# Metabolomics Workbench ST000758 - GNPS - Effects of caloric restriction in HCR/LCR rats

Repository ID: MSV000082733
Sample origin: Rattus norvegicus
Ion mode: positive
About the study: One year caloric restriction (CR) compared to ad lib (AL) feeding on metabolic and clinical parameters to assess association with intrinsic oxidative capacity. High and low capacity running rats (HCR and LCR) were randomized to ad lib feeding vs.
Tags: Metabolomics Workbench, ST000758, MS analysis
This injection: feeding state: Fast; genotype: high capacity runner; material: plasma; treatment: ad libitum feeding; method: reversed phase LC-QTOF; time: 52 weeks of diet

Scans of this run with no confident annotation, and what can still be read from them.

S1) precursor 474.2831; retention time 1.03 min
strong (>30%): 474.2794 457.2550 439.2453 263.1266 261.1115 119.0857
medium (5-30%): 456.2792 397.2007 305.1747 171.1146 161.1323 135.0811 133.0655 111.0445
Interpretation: Mass differences fit H2O + NH3 to 439.2453. Low-mass fragments fit 161.1323 C12H17+, 135.0811 C9H11O+, 119.0857 C9H11+, 111.0445 C6H7O2+. Ranked ion formulas (unconfirmed): C25H41NNaO6+ 0.13. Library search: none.

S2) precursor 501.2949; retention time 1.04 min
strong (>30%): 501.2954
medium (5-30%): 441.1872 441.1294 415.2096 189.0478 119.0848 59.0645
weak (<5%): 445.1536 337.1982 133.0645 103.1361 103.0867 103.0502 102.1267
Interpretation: Ion formula probably C28H41N2O6+. This ion alone may not settle the call.

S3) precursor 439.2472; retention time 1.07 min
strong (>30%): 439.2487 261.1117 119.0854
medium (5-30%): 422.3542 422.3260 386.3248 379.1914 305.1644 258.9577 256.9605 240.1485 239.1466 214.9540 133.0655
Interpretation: Ion formula probably C27H35O5+. Confidence 0.55.
Fragment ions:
m/z 119.0854 C9H11+
m/z 133.0655 C9H9O+
m/z 261.1117 C15H17O4+
m/z 379.1914 C24H27O4+
m/z 439.2487 C27H35O5+ precursor
